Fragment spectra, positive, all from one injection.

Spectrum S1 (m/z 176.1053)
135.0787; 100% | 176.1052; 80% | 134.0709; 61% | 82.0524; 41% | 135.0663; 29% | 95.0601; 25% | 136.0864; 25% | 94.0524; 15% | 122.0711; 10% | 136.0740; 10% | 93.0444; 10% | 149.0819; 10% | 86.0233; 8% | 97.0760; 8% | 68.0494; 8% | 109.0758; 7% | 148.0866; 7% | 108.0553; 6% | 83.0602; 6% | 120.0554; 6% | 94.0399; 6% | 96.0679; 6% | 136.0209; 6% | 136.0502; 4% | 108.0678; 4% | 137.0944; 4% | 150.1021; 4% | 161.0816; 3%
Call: By mass alone: 149.0819 C7H9N4+, 148.0866 C8H10N3+, 136.0864 C7H10N3+, 135.0663 C6H7N4+, 134.0709 C7H8N3+, 122.0711 C6H8N3+, 120.0554 C6H6N3+, 109.0758 C6H9N2+, 108.0553 C5H6N3+, 68.0494 C4H6N+. Retention time: 650 s.

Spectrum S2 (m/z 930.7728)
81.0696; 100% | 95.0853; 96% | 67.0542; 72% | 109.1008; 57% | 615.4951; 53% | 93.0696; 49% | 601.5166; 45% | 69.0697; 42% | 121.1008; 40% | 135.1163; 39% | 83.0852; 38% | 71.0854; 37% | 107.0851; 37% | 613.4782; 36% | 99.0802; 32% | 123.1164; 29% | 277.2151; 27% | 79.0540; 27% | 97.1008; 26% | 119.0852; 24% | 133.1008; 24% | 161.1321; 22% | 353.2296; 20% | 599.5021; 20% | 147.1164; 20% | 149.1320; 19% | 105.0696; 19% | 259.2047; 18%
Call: Likely formula C57H100O8 ([M+NH4]+, ion C57H104NO8+). (p = 0.87). Retention time: 651 s.
Fragment ions: 67.0542 = C5H7+; 69.0697 = C5H9+; 71.0854 = C5H11+; 79.0540 = C6H7+; 81.0696 = C6H9+; 83.0852 = C6H11+; 93.0696 = C7H9+; 95.0853 = C7H11+; 97.1008 = C7H13+; 99.0802 = C6H11O+; 105.0696 = C8H9+; 107.0851 = C8H11+; 109.1008 = C8H13+; 119.0852 = C9H11+; 121.1008 = C9H13+; 123.1164 = C9H15+; 133.1008 = C10H13+; 135.1163 = C10H15+; 147.1164 = C11H15+; 149.1320 = C11H17+; 161.1321 = C12H17+; 259.2047 = C18H27O+; 277.2151 = C18H29O2+; 599.5021 = C39H67O4+; 601.5166 = C39H69O4+; 615.4951 = C39H67O5+

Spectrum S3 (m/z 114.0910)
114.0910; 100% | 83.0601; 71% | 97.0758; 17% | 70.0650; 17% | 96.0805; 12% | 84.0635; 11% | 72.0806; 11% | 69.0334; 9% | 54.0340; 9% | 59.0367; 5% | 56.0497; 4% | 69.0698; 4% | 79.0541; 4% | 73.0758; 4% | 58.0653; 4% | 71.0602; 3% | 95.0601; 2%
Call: Likely formula C6H11NO ([M+H]+, ion C6H12NO+). Retention time: 658 s.

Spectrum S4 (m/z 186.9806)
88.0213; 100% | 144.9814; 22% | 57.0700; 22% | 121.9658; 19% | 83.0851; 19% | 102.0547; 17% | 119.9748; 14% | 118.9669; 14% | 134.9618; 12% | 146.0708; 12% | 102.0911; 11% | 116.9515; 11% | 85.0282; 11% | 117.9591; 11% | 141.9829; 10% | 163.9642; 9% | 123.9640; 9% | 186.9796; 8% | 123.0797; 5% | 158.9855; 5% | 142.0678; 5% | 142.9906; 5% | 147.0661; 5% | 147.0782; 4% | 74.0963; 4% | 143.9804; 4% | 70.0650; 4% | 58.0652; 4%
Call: Likely inorganic or metal-containing ion. A better scan would help confirm this. (p = 0.78). Retention time: 656 s.

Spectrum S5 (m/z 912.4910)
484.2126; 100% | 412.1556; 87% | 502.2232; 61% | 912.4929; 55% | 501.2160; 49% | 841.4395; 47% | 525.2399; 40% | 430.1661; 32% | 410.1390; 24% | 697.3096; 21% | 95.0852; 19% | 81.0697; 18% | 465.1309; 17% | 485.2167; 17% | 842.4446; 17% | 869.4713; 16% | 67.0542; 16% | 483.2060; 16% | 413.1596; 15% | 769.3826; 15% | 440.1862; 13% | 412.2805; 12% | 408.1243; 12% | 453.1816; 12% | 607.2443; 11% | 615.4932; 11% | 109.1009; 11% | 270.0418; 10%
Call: By mass alone: 109.1009 C8H13+, 95.0852 C7H11+, 81.0697 C6H9+, 67.0542 C5H7+. Retention time: 664 s.

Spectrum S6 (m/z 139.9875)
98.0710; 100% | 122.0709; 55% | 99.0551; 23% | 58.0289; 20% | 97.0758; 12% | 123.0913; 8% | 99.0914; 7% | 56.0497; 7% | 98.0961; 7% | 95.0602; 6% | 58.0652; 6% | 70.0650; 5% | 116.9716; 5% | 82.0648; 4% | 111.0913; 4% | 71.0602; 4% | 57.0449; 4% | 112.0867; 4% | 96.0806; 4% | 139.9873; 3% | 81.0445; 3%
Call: Not annotated. Retention time: 660 s.

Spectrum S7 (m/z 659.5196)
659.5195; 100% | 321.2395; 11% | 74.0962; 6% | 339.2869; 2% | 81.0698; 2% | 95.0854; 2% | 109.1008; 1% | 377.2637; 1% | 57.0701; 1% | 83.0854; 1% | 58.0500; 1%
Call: Likely formula C39H72O6 ([M+Na]+, ion C39H72NaO6+). A better scan would help confirm this. (p = 0.89). Retention time: 662 s.
Possible structures for C39H72O6 [M+Na]+ (probability): CCCCCCCCC1OC1CCCCCCCC(=O)OCC(C)OC(=O)CCCCCCCC1OC1CCCCCCCC, p=0.06; CCCCCCC(O)CC=CCCCCCCCC(=O)OCC(C)OC(=O)CCCCCCCC=CCC(O)CCCCCC, p=0.04; something else, p=0.90
Fragment ions: 57.0701 = C4H9+; 81.0698 = C6H9+; 83.0854 = C6H11+; 95.0854 = C7H11+; 109.1008 = C8H13+; 321.2395 = C18H34NaO3+; 339.2869 = C19H40NaO3+; 659.5195 = C39H72NaO6+ precursor

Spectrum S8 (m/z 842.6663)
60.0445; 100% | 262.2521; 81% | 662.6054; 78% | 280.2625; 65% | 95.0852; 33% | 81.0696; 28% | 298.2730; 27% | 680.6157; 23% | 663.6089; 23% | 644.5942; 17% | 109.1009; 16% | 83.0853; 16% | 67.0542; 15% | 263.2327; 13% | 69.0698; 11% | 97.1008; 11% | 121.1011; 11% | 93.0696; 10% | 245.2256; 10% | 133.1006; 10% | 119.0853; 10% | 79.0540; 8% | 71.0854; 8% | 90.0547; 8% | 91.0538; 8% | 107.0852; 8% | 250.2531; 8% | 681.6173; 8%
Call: Likely the lipid HexCer 42:2;O4 (C48H91NO10, [M+H]+). (p = 0.72). Retention time: 653 s.
Fragment ions: 60.0445 = C2H6NO+; 67.0542 = C5H7+; 69.0698 = C5H9+; 71.0854 = C5H11+; 79.0540 = C6H7+; 81.0696 = C6H9+; 83.0853 = C6H11+; 90.0547 = C3H8NO2+; 91.0538 = C7H7+; 93.0696 = C7H9+; 95.0852 = C7H11+; 97.1008 = C7H13+; 107.0852 = C8H11+; 109.1009 = C8H13+; 119.0853 = C9H11+; 121.1011 = C9H13+; 133.1006 = C10H13+; 245.2256 = C18H29+; 250.2531 = C17H32N+; 262.2521 = C18H32N+; 280.2625 = C18H34NO+; 298.2730 = C18H36NO2+; 644.5942 = C42H78NO3+; 662.6054 = C42H80NO4+; 680.6157 = C42H82NO5+

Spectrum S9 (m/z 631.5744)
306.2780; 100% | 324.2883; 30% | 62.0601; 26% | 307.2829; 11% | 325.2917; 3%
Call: Formula candidates: C40H75N2O3+ 0.71. If right, neutral C40H74N2O3, [M+H]+. If C40H75N2O3+: fragment formulas: 324.2883 C20H38NO2+, 306.2780 C20H36NO+, 62.0601 C2H8NO+. Retention time: 652 s.

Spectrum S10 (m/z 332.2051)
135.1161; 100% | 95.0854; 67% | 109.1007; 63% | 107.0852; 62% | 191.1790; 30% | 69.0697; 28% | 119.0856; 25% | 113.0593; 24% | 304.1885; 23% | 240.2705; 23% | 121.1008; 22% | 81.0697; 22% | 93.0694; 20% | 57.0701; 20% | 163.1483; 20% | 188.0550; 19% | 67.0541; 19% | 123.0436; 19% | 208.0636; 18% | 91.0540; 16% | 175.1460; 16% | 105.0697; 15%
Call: Tentative composition C16H30NO6+. (p = 0.60). Retention time: 650 s.
Fragment ions: 57.0701 = C4H9+; 67.0541 = C5H7+; 69.0697 = C5H9+; 81.0697 = C6H9+; 91.0540 = C7H7+; 93.0694 = C7H9+; 95.0854 = C7H11+; 105.0697 = C8H9+; 107.0852 = C8H11+; 109.1007 = C8H13+; 113.0593 = C6H9O2+; 119.0856 = C9H11+; 121.1008 = C9H13+; 123.0436 = C7H7O2+; 135.1161 = C10H15+; 163.1483 = C12H19+; 188.0550 = C7H10NO5+; 191.1790 = C14H23+

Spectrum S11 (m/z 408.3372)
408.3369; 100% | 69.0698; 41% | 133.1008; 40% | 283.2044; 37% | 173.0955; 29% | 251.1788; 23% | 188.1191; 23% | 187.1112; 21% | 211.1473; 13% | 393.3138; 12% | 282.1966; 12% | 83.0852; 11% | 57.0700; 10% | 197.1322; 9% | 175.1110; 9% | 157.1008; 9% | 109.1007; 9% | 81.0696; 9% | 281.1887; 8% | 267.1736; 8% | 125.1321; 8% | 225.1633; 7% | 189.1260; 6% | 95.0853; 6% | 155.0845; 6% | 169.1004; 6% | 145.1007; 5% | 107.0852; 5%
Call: By mass alone: 169.1004 C13H13+, 157.1008 C12H13+, 145.1007 C11H13+, 133.1008 C10H13+, 125.1321 C9H17+, 109.1007 C8H13+, 107.0852 C8H11+, 95.0853 C7H11+, 83.0852 C6H11+, 81.0696 C6H9+, 69.0698 C5H9+, 57.0700 C4H9+. Retention time: 651 s.

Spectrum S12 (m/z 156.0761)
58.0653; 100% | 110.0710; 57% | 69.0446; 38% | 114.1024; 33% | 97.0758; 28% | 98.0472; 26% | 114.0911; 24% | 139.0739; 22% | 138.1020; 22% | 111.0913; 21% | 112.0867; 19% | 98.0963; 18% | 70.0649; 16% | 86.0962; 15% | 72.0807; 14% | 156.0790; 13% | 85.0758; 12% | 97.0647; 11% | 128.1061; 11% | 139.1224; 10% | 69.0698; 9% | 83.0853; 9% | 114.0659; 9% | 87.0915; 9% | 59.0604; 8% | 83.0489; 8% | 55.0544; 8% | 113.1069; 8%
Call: Tentatively histidine, NC(Cc1c[nH]cn1)C(=O)O (C6H9N3O2, [M+H]+). (p = 0.58). Retention time: 652 s.
Possible structures for C6H9N3O2 [M+H]+ (probability): histidine, NC(Cc1c[nH]cn1)C(=O)O, p=0.58; something else, p=0.42
Fragment ions: 55.0544 = C4H7+; 58.0653 = C3H8N+; 59.0604 = C2H7N2+; 69.0446 = C3H5N2+; 69.0698 = C5H9+; 70.0649 = C4H8N+; 72.0807 = C4H10N+; 83.0489 = C5H7O+; 85.0758 = C4H9N2+; 97.0758 = C5H9N2+; 110.0710 = C5H8N3+; 112.0867 = C5H10N3+; 114.0659 = C4H8N3O+; 139.0739 = C6H9N3O+•

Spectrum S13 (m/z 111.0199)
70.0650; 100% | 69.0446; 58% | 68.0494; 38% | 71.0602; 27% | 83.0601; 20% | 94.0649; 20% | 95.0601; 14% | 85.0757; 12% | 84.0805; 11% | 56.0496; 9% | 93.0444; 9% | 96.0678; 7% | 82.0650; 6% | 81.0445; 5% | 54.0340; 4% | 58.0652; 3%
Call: Unknown. Retention time: 658 s.

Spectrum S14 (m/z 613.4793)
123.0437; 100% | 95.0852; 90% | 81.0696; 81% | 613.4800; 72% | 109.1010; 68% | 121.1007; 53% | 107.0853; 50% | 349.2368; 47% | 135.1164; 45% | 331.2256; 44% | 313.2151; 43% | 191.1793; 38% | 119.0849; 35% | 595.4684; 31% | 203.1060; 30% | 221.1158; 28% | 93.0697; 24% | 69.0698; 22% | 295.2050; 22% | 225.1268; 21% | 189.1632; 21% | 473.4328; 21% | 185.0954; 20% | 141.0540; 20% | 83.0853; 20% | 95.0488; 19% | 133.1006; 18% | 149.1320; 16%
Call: Mass differences fit H2O to 595.4684. Formula candidates: C39H65O5+ 0.87. If right, neutral C39H64O5, [M+H]+. If C39H65O5+: peaks explained: 595.4684 C39H63O4+, 473.4328 C32H57O2+, 349.2368 C21H33O4+, 331.2256 C21H31O3+, 313.2151 C21H29O2+, 295.2050 C21H27O+, 225.1268 C16H17O+, 221.1158 C13H17O3+, 203.1060 C13H15O2+, 191.1793 C14H23+, 189.1632 C14H21+, 185.0954 C13H13O+, 149.1320 C11H17+, 141.0540 C7H9O3+, 135.1164 C10H15+, 133.1006 C10H13+, 123.0437 C7H7O2+, 121.1007 C9H13+, 119.0849 C9H11+, 109.1010 C8H13+, 107.0853 C8H11+, 95.0852 C7H11+, 95.0488 C6H7O+, 93.0697 C7H9+, 83.0853 C6H11+, 81.0696 C6H9+, 69.0698 C5H9+. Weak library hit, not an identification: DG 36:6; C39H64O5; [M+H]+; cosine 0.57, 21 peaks. Retention time: 654 s.

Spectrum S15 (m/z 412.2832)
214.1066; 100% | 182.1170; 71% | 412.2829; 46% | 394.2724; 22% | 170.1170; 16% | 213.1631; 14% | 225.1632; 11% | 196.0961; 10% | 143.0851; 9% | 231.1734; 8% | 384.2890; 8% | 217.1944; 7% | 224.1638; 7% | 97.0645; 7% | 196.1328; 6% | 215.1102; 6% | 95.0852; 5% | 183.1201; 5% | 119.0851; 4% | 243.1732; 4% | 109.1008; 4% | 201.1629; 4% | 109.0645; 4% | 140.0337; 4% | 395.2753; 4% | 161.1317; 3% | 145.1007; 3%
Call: Composition C26H38NO3+; not identified further. (p = 0.99). Retention time: 658 s.
Fragment ions: 95.0852 = C7H11+; 97.0645 = C6H9O+; 109.1008 = C8H13+; 119.0851 = C9H11+; 143.0851 = C11H11+; 170.1170 = C9H16NO2+; 182.1170 = C10H16NO2+; 196.0961 = C10H14NO3+; 196.1328 = C11H18NO2+; 201.1629 = C15H21+; 213.1631 = C16H21+; 217.1944 = C16H25+; 224.1638 = C13H22NO2+; 225.1632 = C17H21+; 231.1734 = C16H23O+; 243.1732 = C17H23O+; 384.2890 = C25H38NO2+; 394.2724 = C26H36NO2+; 412.2829 = C26H38NO3+ precursor

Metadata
Species: Alternaria
Mass spectrometer: Q Exactive
Preparation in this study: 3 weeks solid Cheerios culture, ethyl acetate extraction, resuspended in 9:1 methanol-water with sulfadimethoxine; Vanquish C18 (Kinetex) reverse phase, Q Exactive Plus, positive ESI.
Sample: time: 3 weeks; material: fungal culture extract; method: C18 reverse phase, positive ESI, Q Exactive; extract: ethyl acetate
Title: Chemical and Genetic Fungal Diversity
Keywords: LCMS, ALTERNARIA
